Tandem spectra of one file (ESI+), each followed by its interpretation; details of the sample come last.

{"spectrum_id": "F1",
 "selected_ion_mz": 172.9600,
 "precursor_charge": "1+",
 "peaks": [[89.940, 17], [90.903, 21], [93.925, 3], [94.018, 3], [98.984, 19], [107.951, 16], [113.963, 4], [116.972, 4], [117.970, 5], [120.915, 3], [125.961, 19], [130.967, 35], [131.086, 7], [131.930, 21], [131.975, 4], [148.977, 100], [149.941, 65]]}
Reads as inorganic or metal-containing ion. (p = 0.80). RT = 6.1 min

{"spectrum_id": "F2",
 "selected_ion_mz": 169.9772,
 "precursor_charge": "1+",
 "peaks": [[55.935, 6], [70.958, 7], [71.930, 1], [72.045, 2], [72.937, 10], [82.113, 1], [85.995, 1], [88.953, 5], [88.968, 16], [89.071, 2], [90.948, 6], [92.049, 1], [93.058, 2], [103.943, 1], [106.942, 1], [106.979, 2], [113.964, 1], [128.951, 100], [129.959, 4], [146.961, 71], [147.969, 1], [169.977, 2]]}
Reads as inorganic or metal-containing ion. (p = 0.80). RT = 6.6 min

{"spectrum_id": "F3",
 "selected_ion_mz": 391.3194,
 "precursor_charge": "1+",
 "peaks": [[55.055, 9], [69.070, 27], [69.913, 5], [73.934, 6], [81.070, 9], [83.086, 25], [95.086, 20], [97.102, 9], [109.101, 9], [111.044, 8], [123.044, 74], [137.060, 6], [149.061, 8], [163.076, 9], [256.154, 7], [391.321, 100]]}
Fragment formulas: 123.044 C7H7O2+, 69.070 C5H9+. Likely formula C25H42O3 ([M+H]+, ion C25H43O3+). (p = 0.73). RT = 6.7 min.
Structure candidates for C25H42O3 [M+H]+, most likely first: OCCCCCCCCC=CCCCCCCCCCc1cc(O)cc(O)c1 (in silico): 6%; CC(=O)CCCCCCCCCCCCCCCCCc1cc(O)cc(O)c1 (in silico): 4%; none of these: 90%

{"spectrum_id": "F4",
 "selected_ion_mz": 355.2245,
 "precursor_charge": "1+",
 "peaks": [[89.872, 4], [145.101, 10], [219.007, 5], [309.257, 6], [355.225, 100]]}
Composition C21H32NaO3+; not identified further. A better scan would help confirm this. RT = 6.5 min

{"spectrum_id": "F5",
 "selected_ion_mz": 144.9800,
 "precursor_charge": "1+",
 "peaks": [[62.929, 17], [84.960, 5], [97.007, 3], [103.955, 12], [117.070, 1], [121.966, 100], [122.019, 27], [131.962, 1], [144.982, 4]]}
Reads as inorganic or metal-containing ion. (p = 0.80). RT = 6.1 min

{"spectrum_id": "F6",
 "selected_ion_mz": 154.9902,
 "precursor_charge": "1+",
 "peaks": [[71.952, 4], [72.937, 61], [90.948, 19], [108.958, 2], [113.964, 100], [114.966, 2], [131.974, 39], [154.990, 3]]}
Reads as inorganic or metal-containing ion. (p = 0.80). RT = 6.6 min

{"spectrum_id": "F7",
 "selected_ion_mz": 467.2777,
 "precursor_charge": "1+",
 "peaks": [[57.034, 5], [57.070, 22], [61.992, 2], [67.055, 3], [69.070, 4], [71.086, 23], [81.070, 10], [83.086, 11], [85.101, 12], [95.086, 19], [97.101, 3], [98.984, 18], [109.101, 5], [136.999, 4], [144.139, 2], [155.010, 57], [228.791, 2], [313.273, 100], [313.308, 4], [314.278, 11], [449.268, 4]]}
Ion formula probably C22H44O8P+. (p = 0.68). RT = 6.4 min

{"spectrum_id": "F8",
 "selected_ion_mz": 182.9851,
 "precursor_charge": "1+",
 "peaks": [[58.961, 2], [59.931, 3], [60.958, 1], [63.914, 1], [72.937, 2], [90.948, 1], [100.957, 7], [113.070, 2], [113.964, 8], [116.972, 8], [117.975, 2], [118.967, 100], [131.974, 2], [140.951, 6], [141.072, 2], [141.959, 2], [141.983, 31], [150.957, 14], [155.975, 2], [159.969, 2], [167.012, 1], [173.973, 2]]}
Reads as inorganic or metal-containing ion. (p = 0.80). RT = 6.7 min

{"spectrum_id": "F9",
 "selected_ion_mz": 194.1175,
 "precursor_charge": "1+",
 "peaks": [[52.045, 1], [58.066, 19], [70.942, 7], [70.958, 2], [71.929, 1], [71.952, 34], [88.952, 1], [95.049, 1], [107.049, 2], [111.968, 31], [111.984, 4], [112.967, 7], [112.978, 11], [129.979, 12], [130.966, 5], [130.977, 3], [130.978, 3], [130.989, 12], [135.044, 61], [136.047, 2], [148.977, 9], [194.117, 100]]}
Mass differences fit C3H9N to 135.044. Assigned ions: 135.044 C8H7O2+, 58.066 C3H8N+. Likely formula C11H16NO2 ([M]+, ion C11H16NO2+). RT = 6.2 min

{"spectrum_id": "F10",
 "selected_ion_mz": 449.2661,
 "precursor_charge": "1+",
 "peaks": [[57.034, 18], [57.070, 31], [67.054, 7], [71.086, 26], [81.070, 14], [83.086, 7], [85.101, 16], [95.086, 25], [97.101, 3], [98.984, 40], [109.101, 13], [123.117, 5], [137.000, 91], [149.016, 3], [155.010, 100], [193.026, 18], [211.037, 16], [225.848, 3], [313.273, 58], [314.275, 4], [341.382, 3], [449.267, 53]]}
Ion formula probably C22H42O7P+. This ion alone may not settle the call. (p = 0.70). RT = 6.4 min

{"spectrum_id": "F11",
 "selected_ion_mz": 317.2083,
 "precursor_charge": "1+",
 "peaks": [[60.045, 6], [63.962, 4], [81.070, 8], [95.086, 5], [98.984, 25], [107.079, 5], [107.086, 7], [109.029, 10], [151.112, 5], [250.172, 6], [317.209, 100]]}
Ion formula probably C18H30NaO3+. (p = 0.62). RT = 6.5 min

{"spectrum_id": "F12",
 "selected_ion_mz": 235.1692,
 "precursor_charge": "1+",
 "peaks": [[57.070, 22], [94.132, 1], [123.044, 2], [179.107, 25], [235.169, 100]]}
Mass differences fit C4H8 to 179.107. Main product ions: 179.107 C11H15O2+, 123.044 C7H7O2+, 57.070 C4H9+. [M+H]+ of C15H22O2, probably 3,5-Ditert-butyl-4-hydroxybenzaldehyde, CC(C)(C)c1cc(C=O)cc(C(C)(C)C)c1O. (p = 0.88). RT = 6.3 min.
Structure candidates for C15H22O2 [M+H]+, most likely first: 3,5-Ditert-butyl-4-hydroxybenzaldehyde, CC(C)(C)c1cc(C=O)cc(C(C)(C)C)c1O: 88%; 3,5-Di-tert-butylsalicylaldehyde, CC(C)(C)c1cc(C=O)c(O)c(C(C)(C)C)c1: 6%; none of these: 6%

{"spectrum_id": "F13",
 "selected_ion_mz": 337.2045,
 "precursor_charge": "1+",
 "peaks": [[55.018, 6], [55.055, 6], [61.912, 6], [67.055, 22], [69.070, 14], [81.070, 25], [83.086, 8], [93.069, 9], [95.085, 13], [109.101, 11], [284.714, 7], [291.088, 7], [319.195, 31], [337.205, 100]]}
Mass differences fit H2O to 319.195. Low-mass fragments fit 109.101 C8H13+, 95.085 C7H11+, 81.070 C6H9+, 69.070 C5H9+, 67.055 C5H7+. Candidate ion formulas, none certain: C19H30ClN2O+, score 0.18. RT = 6.5 min

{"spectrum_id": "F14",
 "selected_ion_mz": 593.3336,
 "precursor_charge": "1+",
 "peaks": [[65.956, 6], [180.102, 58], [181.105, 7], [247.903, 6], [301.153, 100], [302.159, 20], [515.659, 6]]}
Likely formula C33H44N4O6 ([M+H]+, ion C33H45N4O6+). RT = 6.6 min

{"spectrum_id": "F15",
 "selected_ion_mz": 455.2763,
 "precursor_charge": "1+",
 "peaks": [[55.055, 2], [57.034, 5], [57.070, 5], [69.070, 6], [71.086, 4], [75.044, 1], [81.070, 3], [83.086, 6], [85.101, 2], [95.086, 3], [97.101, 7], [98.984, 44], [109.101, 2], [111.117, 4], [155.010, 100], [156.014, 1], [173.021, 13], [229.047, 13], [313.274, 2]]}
A weak lead: LPG O-15:1, C21H43O8P, [M+H]+. (p = 0.51). RT = 6.2 min

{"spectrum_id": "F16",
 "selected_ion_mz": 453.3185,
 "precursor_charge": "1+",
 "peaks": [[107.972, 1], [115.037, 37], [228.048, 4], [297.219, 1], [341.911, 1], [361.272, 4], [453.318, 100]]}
Likely formula C24H46O6 ([M+Na]+, ion C24H46NaO6+). (p = 0.70). RT = 6.6 min

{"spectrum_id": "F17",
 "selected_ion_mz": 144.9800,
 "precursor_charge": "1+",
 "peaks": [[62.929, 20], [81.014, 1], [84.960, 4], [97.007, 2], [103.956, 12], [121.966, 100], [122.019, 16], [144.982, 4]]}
Reads as inorganic or metal-containing ion. (p = 0.80). RT = 6.5 min

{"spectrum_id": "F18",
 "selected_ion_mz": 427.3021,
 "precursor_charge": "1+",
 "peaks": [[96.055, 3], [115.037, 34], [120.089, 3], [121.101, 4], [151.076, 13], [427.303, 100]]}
Likely formula C22H44O6 ([M+Na]+, ion C22H44NaO6+). A better scan would help confirm this. (p = 0.89). RT = 6.3 min

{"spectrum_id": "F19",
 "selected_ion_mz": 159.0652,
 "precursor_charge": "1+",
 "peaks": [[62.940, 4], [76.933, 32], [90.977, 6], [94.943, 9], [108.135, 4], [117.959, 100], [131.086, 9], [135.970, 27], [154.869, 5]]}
Reads as inorganic or metal-containing ion. (p = 0.80). RT = 6.5 min

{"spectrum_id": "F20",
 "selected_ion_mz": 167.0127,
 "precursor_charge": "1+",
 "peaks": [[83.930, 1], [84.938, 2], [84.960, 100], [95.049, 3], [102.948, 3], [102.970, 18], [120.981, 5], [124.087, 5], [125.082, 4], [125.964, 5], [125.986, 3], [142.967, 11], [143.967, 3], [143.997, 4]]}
Reads as inorganic or metal-containing ion. (p = 0.80). RT = 6.5 min

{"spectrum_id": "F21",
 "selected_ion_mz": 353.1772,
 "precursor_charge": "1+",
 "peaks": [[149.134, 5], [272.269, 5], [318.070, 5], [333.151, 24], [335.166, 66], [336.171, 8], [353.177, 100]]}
Mass differences fit H2O to 335.166. Ion formula probably C20H22FN4O+. A better scan would help confirm this. (p = 0.88). RT = 6.4 min

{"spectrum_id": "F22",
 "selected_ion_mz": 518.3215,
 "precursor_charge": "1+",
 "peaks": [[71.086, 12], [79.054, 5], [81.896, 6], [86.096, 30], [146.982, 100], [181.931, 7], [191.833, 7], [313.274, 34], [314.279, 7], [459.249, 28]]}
Mass differences fit C3H9N to 459.249. Main product ions: 313.274 C19H37O3+, 146.982 C2H5NaO4P+, 86.096 C5H12N+. A weak lead: LPC 16:0, C24H50NO7P, [M+Na]+. (p = 0.61). RT = 6.1 min

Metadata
Sample origin: Rattus
Instrument: Q Exactive
Preparation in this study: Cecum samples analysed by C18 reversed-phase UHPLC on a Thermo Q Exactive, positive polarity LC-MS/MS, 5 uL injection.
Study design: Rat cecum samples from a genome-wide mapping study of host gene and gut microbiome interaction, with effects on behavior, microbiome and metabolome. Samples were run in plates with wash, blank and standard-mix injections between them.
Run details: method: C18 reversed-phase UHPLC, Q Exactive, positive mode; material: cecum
Title: SEED - Rat Cecum
MassIVE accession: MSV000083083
